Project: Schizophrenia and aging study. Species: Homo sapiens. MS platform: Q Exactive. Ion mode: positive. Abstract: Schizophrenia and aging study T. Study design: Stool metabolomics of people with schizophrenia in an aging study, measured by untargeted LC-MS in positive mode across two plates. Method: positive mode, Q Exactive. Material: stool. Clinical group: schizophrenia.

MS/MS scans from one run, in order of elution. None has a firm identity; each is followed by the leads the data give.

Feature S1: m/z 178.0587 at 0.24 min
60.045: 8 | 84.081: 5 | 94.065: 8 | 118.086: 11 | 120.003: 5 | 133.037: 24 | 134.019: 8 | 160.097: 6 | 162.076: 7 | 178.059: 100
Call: The ion is C6H9N3NaO2+. Another ion of the same compound would help confirm this.

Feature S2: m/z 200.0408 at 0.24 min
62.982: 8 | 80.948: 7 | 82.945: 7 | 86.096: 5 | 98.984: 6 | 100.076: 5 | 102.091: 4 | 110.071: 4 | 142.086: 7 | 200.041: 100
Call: No annotation.

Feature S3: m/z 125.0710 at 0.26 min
81.045: 32 [C4H5N2+ loss of C2H4O] | 82.053: 7 | 84.960: 47 | 96.044: 8 [C5H6NO+ loss of CH3N] | 102.970: 7 | 108.011: 9 | 109.040: 6 [C5H5N2O+ loss of CH4] | 109.076: 12 | 110.048: 100 [C5H6N2O+•] | 125.071: 98 [precursor]
Call: Likely formula C6H8N2O ([M+H]+, ion C6H9N2O+).

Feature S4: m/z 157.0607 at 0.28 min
83.060: 7 [C4H7N2+ loss of C2H2O3] | 95.060: 3 | 106.992: 4 | 110.071: 41 | 111.055: 100 [C5H7N2O+ loss of CH2O2] | 112.059: 6 | 125.003: 5 | 125.071: 9 | 139.087: 5 | 157.061: 40 [precursor]
Call: Likely O=C(O)C(O)Cc1c[nH]cn1 (C6H8N2O3, [M+H]+).
Candidates for C6H8N2O3 [M+H]+, with the chance of each: O=C(O)C(O)Cc1c[nH]cn1 (0.73); something else (0.27)

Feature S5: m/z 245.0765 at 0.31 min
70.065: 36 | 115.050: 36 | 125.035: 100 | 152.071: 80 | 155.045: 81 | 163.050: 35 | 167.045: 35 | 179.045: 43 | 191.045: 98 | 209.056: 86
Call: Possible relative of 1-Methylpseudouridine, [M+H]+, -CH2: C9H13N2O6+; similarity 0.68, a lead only. Tentative formulas, best first: C9H13N2O6+ (93% of fragment height). Top candidate: [M+H]+ of C9H12N2O6. Assuming C9H13N2O6+: fragment formulas: 209.056 C9H9N2O4+, 191.045 C9H7N2O3+, 179.045 C8H7N2O3+, 167.045 C7H7N2O3+, 163.050 C8H7N2O2+, 155.045 C6H7N2O3+, 152.071 C8H10NO2+, 125.035 C5H5N2O2+, 115.050 C4H7N2O2+, 70.065 C4H8N+. Losses from the precursor: 2 H2O to 209.056, 3 H2O to 191.045.

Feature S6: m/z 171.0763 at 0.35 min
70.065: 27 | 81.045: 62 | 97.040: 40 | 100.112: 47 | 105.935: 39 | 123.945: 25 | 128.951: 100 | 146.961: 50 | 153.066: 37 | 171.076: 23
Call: Ion formula probably C7H11N2O3+. Some main peaks are unassigned, so the spectrum may be mixed.

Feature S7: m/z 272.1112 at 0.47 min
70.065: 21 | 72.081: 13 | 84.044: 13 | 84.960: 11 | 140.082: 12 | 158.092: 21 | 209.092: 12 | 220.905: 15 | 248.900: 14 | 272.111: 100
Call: Small ions: 140.082 C6H10N3O+, 84.044 C4H6NO+, 72.081 C4H10N+, 70.065 C4H8N+.

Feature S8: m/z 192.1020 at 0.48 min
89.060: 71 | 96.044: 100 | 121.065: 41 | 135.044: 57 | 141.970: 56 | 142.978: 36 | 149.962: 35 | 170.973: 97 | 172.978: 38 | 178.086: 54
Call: Ion formula probably C11H14NO2+. Some main peaks are unassigned, so the spectrum may be mixed.

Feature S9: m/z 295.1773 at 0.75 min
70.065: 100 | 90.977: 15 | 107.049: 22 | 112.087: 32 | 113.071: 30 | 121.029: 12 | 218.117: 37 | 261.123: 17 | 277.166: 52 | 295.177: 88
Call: Small ions: 113.071 C5H9N2O+, 112.087 C5H10N3+, 107.049 C7H7O+, 70.065 C4H8N+.

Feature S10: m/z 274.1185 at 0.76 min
90.977: 7 | 91.054: 9 [C7H7+] | 98.096: 5 [C6H12N+] | 110.071: 100 [C5H8N3+] | 111.075: 6 | 129.102: 11 | 156.077: 63 [C6H10N3O2+] | 157.080: 5 | 228.113: 21 [C13H14N3O+ loss of CH2O2] | 274.121: 24 [precursor]
Call: [M+H]+ of C14H15N3O3; best candidate, uncertain: O=C(Cc1ccccc1)NC(Cc1cnc[nH]1)C(=O)O. Class: Carboxylic acids and derivatives.
Candidates for C14H15N3O3 [M+H]+, with the chance of each: O=C(Cc1ccccc1)NC(Cc1cnc[nH]1)C(=O)O (0.61); something else (0.39)

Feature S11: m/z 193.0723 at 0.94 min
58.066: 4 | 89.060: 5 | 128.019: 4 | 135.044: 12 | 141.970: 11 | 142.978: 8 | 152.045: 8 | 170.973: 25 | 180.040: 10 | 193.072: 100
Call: Small ions: 152.045 C6H6N3O2+, 89.060 C4H9O2+, 58.066 C3H8N+.

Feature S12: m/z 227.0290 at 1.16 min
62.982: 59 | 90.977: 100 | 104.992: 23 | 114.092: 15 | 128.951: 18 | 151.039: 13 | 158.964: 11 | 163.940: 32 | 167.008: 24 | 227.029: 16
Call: Losses from the precursor: C2H4O2 to 167.008.

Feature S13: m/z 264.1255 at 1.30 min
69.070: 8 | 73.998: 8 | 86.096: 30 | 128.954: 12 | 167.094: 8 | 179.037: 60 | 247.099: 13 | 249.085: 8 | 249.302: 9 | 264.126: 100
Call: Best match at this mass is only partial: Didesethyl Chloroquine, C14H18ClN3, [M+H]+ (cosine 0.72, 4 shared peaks). Tentative formulas, best first: C14H19ClN3+ (40% of fragment height). Losses from the precursor: NH3 to 247.099. Small ions: 86.096 C5H12N+, 69.070 C5H9+.

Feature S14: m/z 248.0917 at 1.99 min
84.044: 32 [C4H6NO+] | 91.054: 17 [C7H7+] | 102.055: 14 [C4H8NO2+] | 124.087: 10 | 129.066: 3 | 130.050: 100 [C5H8NO3+] | 131.053: 6 | 136.076: 19 [C8H10NO+] | 144.102: 3 | 224.927: 7
Call: Tentatively N-Phenylacetylglutamic acid, O=C(O)CCC(NC(=O)Cc1ccccc1)C(=O)O or a related isomer (C13H15NO5, [M+H-H2O]+). Class: Carboxylic acids and derivatives.
Candidates for C13H15NO5 [M+H-H2O]+, with the chance of each: N-Phenylacetylglutamic acid, O=C(O)CCC(NC(=O)Cc1ccccc1)C(=O)O (0.44); something else (0.56)

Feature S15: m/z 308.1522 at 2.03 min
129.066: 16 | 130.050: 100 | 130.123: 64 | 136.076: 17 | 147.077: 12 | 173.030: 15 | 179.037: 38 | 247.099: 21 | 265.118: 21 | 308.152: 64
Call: The ion is C16H23ClN3O+.

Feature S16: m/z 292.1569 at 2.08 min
58.066: 13 [C3H8N+] | 114.128: 86 [C7H16N+] | 115.131: 8 | 118.086: 9 | 179.037: 54 [C9H8ClN2+] | 180.041: 11 | 181.034: 10 | 247.100: 45 [C14H16ClN2+ loss of C2H7N] | 249.096: 7 | 292.157: 100 [precursor]
Call: Likely Desethylchloroquine, CCNCCCC(C)Nc1ccnc2cc(Cl)ccc12 (C16H22ClN3, [M+H]+). Class: Quinolines and derivatives.
Candidates for C16H22ClN3 [M+H]+, with the chance of each: Desethylchloroquine, CCNCCCC(C)Nc1ccnc2cc(Cl)ccc12 (0.76); CC(CCCN(C)C)Nc1ccnc2cc(Cl)ccc12 (0.03); something else (0.21)

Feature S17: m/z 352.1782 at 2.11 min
179.037: 3 | 247.100: 100 [C14H16ClN2+] | 248.103: 16 | 249.097: 21 | 324.147: 3
Call: Ion formula probably C18H27ClN3O2+.
Candidates for C18H26ClN3O2 [M+H]+, with the chance of each: CC[N+]([O-])(CCO)CCCC(C)Nc1ccnc2cc(Cl)ccc12 (0.11); CC(CCCN(CCO)CCO)Nc1ccnc2cc(Cl)ccc12 (0.10); something else (0.79)

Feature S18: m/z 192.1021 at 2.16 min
57.034: 2 [C3H5O+] | 59.050: 23 [C3H7O+] | 123.965: 1 | 128.020: 4 | 135.044: 3 [C8H7O2+ loss of C3H7N] | 141.971: 3 | 142.978: 4 | 150.091: 2 [C9H12NO+ loss of C2H2O] | 170.973: 9 | 192.102: 100 [precursor]
Call: Ion formula probably C11H14NO2+.

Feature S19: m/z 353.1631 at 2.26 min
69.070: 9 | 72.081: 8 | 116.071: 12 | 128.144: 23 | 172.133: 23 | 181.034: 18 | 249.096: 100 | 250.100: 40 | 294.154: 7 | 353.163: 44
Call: Small ions: 172.133 C9H18NO2+, 128.144 C8H18N+, 116.071 C5H10NO2+, 72.081 C4H10N+, 69.070 C5H9+.

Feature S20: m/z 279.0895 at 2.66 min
55.055: 2 [C4H7+] | 83.049: 1 | 101.060: 3 [C5H9O2+] | 149.023: 1 | 179.037: 27 [C9H8ClN2+] | 180.040: 3 | 181.034: 5 | 211.034: 1 | 261.079: 2 [C14H14ClN2O+ loss of H2O] | 279.089: 100 [precursor]
Call: Likely formula C14H15ClN2O2 ([M+H]+, ion C14H16ClN2O2+). Class: Quinolines and derivatives.
Candidates for C14H15ClN2O2 [M+H]+, with the chance of each: 4-[(5-chloroquinolin-8-yl)amino]pentanoic acid, CC(CCC(=O)O)Nc1ccc(Cl)c2cccnc12 (0.13); 4-[(7-chloroquinolin-4-yl)amino]pentanoic acid, CC(CCC(=O)O)Nc1ccnc2cc(Cl)ccc12 (0.12); something else (0.75)

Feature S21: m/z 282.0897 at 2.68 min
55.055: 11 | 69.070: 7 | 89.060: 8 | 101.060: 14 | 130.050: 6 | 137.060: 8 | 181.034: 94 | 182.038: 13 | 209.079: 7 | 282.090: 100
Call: Small ions: 130.050 C5H8NO3+, 101.060 C5H9O2+, 89.060 C4H9O2+, 69.070 C5H9+, 55.055 C4H7+.

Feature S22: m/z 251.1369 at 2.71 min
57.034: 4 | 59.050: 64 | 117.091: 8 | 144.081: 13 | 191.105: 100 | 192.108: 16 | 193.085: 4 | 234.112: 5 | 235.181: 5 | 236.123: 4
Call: Small ions: 117.091 C6H13O2+, 59.050 C3H7O+.

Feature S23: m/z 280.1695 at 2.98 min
70.065: 18 [C4H8N+] | 191.086: 22 [C15H11+ loss of C4H11NO] | 205.101: 9 [C16H13+ loss of C3H9NO] | 216.093: 33 [C17H12+•] | 229.101: 6 | 231.117: 57 [C18H15+ loss of CH7NO] | 232.120: 12 | 262.159: 100 [C19H20N+ loss of H2O] | 263.162: 21 | 280.170: 9 [precursor]
Call: Likely E-10-Hydroxynortriptyline, CNCCC=C1c2ccccc2CC(O)c2ccccc21 (C19H21NO, [M+H]+). Class: Dibenzocycloheptenes.
Candidates for C19H21NO [M+H]+, with the chance of each: E-10-Hydroxynortriptyline, CNCCC=C1c2ccccc2CC(O)c2ccccc21 (0.77); something else (0.23)

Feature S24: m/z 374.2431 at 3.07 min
56.050: 11 [C3H6N+] | 82.065: 11 [C5H8N+] | 91.889: 17 | 194.118: 22 [C11H16NO2+] | 206.117: 30 [C12H16NO2+] | 220.133: 13 [C13H18NO2+] | 232.133: 54 [C14H18NO2+] | 249.160: 100 [C14H21N2O2+] | 250.163: 11 | 374.244: 27 [precursor]
Call: Likely formula C21H31N3O3 ([M+H]+, ion C21H32N3O3+).

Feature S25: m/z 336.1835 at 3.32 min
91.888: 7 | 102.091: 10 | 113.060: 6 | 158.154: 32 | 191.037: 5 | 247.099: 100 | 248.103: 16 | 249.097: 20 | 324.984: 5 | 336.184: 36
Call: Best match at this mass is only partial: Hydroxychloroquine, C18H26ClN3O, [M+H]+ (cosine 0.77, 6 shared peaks). Tentative formulas, best first: C15H30NO5S+ (47% of fragment height). Small ions: 158.154 C9H20NO+, 113.060 C6H9O2+, 102.091 C5H12NO+.

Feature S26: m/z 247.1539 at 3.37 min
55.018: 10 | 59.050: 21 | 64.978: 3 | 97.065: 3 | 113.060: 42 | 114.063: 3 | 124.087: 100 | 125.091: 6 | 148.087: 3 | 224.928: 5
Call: The ion is C12H23O5+. Another ion of the same compound would help confirm this.

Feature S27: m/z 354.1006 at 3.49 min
86.097: 12 [C5H12N+] | 107.049: 14 [C7H7O+] | 123.044: 12 [C7H7O2+] | 159.091: 20 | 188.071: 43 [C11H10NO2+] | 189.055: 63 [C11H9O3+] | 205.098: 13 | 274.144: 100 [C16H20NO3+ loss of SO3] | 275.148: 16 | 354.101: 36 [precursor]
Call: Ion formula probably C16H20NO6S+.

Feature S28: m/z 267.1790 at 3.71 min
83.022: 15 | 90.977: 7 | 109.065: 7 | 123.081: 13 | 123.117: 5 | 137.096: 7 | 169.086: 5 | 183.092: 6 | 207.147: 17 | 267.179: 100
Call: Small ions: 137.096 C9H13O+, 123.117 C9H15+, 123.081 C8H11O+, 109.065 C7H9O+.

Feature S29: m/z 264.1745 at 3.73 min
70.065: 13 [C4H8N+] | 91.054: 74 [C7H7+ benzyl/tropylium] | 105.070: 60 [C8H9+] | 117.070: 48 [C9H9+] | 128.954: 32 | 155.085: 22 [C12H11+] | 191.086: 24 [C15H11+ loss of C4H11N] | 233.132: 90 [C18H17+ loss of CH5N] | 234.136: 19 | 264.174: 100 [precursor]
Call: Likely Nortriptyline, CNCCC=C1c2ccccc2CCc2ccccc21 (C19H21N, [M+H]+). Class: Dibenzocycloheptenes.
Candidates for C19H21N [M+H]+, with the chance of each: Nortriptyline, CNCCC=C1c2ccccc2CCc2ccccc21 (0.73); something else (0.27)

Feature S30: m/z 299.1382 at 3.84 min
81.070: 9 [C6H9+] | 86.060: 25 [C4H8NO+] | 89.060: 14 | 109.101: 8 [C8H13+] | 112.076: 8 [C6H10NO+] | 123.117: 36 [C9H15+] | 133.086: 9 | 168.138: 11 | 271.144: 18 [C16H19N2O2+ loss of CO] | 299.139: 100 [precursor]
Call: Ion formula probably C17H19N2O3+. This scan alone may not settle the call.

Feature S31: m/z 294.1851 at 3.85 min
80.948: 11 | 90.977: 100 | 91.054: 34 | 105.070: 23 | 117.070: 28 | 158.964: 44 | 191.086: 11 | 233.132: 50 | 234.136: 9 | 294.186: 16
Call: The ion is C20H24NO+.

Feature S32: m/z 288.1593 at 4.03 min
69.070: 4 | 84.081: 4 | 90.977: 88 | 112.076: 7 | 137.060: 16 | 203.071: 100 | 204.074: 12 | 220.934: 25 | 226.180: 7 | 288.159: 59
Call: The ion is C17H22NO3+.

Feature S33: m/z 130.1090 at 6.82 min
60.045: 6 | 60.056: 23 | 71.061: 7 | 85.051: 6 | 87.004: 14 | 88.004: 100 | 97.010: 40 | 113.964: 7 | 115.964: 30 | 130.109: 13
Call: Ion formula probably C4H12N5+. Some main peaks are unassigned, so the spectrum may be mixed.

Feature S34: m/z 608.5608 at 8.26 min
64.978: 73 | 81.070: 26 [C6H9+] | 97.101: 27 [C7H13+] | 121.101: 24 [C9H13+] | 135.117: 34 [C10H15+] | 200.953: 100 | 247.242: 51 [C18H31+] | 265.252: 61 [C18H33O+] | 311.294: 86 [C20H39O2+] | 312.298: 23
Call: Likely formula C38H70O4 ([M+NH4]+, ion C38H74NO4+).
Candidates for C38H70O4 [M+NH4]+, with the chance of each: Polyoxyethylene dioleate, CCCCCCCCC=CCCCCCCCC(=O)OCCOC(=O)CCCCCCCC=CCCCCCCCC (0.21); 1-[(Z)-octadec-9-enoyl]oxyethyl (Z)-octadec-9-enoate, CCCCCCCCC=CCCCCCCCC(=O)OC(C)OC(=O)CCCCCCCC=CCCCCCCCC (0.17); something else (0.62)
